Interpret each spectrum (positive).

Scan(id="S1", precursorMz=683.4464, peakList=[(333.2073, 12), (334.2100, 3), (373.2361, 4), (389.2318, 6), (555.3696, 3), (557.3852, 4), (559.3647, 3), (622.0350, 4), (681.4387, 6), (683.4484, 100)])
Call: Likely formula C39H64O8 ([M+Na]+, ion C39H64NaO8+). It comes off at 8.5 min.

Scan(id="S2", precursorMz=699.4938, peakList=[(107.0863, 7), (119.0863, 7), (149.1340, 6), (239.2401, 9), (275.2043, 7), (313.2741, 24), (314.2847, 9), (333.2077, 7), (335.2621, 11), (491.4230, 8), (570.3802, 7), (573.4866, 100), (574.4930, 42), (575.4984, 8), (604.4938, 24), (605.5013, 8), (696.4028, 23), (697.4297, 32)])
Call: Tentatively CCC=CCC=CCC=CCCCCCCCC(=O)OC(COC(=O)CCCCCCCCCCCCCCC)COP(=O)(O)OCC or a related isomer (C39H71O8P, [M+H]+). It comes off at 8.6 min.
Possible structures for C39H71O8P [M+H]+ (probability): CCC=CCC=CCC=CCCCCCCCC(=O)OC(COC(=O)CCCCCCCCCCCCCCC)COP(=O)(O)OCC, p=63% | CCC=CCC=CCC=CCCCCCCCC(=O)OCC(COP(=O)(O)OCC)OC(=O)CCCCCCCCCCCCCCC (in silico), p=4% | none of these, p=33%
Peaks: m/z 107.0863 C8H11+ | m/z 119.0863 C9H11+ | m/z 149.1340 C11H17+ | m/z 239.2401 C16H31O+ | m/z 275.2043 C18H27O2+ | m/z 313.2741 C19H37O3+ | m/z 333.2077 C20H29O4+ | m/z 335.2621 C21H35O3+ | m/z 491.4230 C28H60O4P+

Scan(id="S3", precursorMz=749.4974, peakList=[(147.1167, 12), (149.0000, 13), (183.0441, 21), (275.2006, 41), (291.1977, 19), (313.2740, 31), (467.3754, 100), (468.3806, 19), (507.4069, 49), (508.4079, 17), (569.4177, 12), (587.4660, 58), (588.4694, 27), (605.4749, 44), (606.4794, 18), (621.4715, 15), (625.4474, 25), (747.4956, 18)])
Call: Unassigned. It comes off at 8.9 min.

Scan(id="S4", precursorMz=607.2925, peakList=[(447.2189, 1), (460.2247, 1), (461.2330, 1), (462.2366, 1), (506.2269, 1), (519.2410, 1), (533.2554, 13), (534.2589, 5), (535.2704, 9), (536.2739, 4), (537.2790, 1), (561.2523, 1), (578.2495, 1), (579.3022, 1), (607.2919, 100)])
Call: Ion formula probably C36H39N4O5+. Another ion of the same compound would help confirm this. It comes off at 9.0 min.
Peaks: m/z 460.2247 C27H30N3O4+ | m/z 462.2366 C27H32N3O4+ | m/z 506.2269 C35H28N3O+ | m/z 519.2410 C32H31N4O3+ loss of C4H8O2 | m/z 533.2554 C33H33N4O3+ loss of C3H6O2 | m/z 535.2704 C33H35N4O3+ loss of C3H4O2 | m/z 561.2523 C34H33N4O4+ loss of C2H6O | m/z 579.3022 C35H39N4O4+ loss of CO | m/z 607.2919 precursor

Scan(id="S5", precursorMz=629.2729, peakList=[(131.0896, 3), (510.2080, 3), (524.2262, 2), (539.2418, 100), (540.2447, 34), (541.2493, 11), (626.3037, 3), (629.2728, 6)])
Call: Likely formula C36H38N4O5 ([M+Na]+, ion C36H38N4NaO5+). It comes off at 9.0 min.

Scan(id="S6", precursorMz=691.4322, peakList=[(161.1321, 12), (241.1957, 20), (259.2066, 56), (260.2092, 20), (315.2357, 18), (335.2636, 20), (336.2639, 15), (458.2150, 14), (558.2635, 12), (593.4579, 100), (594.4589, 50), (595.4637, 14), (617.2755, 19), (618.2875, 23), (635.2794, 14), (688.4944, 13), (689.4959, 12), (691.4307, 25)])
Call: Probably PA 36:7, C39H63O8P, as [M+H]+. It comes off at 9.2 min.

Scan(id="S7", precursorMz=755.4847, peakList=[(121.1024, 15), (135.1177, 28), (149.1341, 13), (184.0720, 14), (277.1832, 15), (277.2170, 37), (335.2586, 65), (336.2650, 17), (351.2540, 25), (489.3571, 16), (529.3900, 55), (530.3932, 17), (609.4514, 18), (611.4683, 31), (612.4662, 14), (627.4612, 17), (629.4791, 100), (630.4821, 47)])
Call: Low-mass fragments fit 149.1341 C11H17+, 135.1177 C10H15+, 121.1024 C9H13+. It comes off at 9.2 min.

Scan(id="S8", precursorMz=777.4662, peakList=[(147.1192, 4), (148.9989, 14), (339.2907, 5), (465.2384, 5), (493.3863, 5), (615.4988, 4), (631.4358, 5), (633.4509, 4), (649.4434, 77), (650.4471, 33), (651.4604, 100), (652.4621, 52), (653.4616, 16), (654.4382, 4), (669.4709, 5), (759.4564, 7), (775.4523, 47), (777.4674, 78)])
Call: Ion formula probably C41H71NaO10P+. Another ion of the same compound would help confirm this. It comes off at 9.2 min.

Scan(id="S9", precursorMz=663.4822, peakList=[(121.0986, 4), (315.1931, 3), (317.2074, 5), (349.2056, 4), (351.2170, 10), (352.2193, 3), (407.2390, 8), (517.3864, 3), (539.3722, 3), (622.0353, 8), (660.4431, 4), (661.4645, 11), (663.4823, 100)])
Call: Likely formula C37H68O8 ([M+Na]+, ion C37H68NaO8+). A better scan would help confirm this. It comes off at 9.3 min.
Peaks: m/z 315.1931 C18H28NaO3+ | m/z 317.2074 C18H30NaO3+ | m/z 349.2056 C20H29O5+ | m/z 407.2390 C21H36NaO6+ | m/z 517.3864 C30H54NaO5+ | m/z 663.4823 precursor

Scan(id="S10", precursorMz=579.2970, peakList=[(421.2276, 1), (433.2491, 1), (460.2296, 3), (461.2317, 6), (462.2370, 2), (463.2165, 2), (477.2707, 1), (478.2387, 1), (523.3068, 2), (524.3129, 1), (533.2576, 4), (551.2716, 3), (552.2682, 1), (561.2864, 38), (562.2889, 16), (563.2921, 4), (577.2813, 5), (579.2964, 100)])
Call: Mass differences fit H2O to 561.2864, C2H6O to 533.2576. Candidate ion formulas, none certain: C29H43N2O10+ (score 0.16, explains 86%); C33H40N4NaO4+ (score 0.10, explains 87%). It comes off at 9.3 min.

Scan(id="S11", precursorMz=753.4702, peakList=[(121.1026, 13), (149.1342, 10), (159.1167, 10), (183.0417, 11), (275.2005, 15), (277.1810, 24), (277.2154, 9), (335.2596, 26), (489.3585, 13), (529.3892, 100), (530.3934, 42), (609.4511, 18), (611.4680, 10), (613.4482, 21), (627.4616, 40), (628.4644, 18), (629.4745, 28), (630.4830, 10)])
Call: Low-mass fragments fit 149.1342 C11H17+, 121.1026 C9H13+. Candidate ion formulas, none certain: C41H70O10P+ (score 0.20, explains 100%). It comes off at 9.3 min.

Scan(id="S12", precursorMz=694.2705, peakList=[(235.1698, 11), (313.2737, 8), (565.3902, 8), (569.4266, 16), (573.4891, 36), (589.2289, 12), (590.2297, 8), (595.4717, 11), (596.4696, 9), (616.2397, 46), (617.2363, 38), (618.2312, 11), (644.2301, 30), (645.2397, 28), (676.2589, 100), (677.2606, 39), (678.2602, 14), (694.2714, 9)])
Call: Mass differences fit H2O to 676.2589. Candidate ion formulas, none certain: C40H40NO10+ (score 0.23, explains 68%). It comes off at 9.5 min.

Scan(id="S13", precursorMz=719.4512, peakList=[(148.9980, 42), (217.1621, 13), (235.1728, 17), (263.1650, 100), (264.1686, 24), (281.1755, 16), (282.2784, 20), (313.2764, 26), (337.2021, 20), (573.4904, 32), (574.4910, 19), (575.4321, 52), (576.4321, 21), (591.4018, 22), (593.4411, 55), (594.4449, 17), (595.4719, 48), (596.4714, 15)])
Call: Ion formula probably C39H68KO9+. Another ion of the same compound would help confirm this. It comes off at 9.5 min.
Peaks: m/z 235.1728 C15H23O2+ | m/z 263.1650 C16H23O3+ | m/z 281.1755 C16H25O4+ | m/z 313.2764 C19H37O3+ | m/z 337.2021 C19H29O5+ | m/z 573.4904 C37H65O4+ | m/z 575.4321 C35H59O6+

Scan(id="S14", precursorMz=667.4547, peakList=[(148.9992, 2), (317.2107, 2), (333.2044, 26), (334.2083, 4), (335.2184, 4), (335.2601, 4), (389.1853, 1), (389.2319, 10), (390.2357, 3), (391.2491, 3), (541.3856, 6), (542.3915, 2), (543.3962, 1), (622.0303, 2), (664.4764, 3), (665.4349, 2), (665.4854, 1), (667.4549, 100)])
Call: Likely formula C39H64O7 ([M+Na]+, ion C39H64NaO7+). A better scan would help confirm this. It comes off at 9.5 min.
Possible structures for C39H64O7 [M+Na]+ (probability): DG(9D3/9D3/0:0), CCCc1oc(CCCCCCCCC(=O)OCC(CO)OC(=O)CCCCCCCCc2oc(CCC)c(C)c2C)c(C)c1C, p=35% | CCCCCCc1ccc(CCCCCCCC(=O)OCC(O)COC(=O)CCCCCCCc2ccc(CCCCCC)o2)o1, p=3% | none of these, p=62%
Peaks: m/z 335.2184 C18H32NaO4+ | m/z 541.3856 C32H54NaO5+ | m/z 667.4549 precursor

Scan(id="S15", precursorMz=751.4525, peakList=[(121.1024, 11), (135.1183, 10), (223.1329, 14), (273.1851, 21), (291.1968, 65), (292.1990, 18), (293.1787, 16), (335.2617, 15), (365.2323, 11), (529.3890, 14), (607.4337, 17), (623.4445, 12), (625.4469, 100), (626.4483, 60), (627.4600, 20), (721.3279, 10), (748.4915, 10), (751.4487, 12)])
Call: Low-mass fragments fit 135.1183 C10H15+, 121.1024 C9H13+. Candidate ion formulas, none certain: C41H68O10P+ (score 0.12, explains 93%). It comes off at 9.5 min.

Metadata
Source given for the study: food metagenome
Acquired on: maXis
Sample metadata: extract: ethanol-water (19:1); food category: food_source_plant; setting: solid material, frozen; method: C18 reverse phase UHPLC, ESI positive, Bruker maXis impact HD; material: Broccoli_raw
Title: GFOP - Food - Beverage - Data set 1
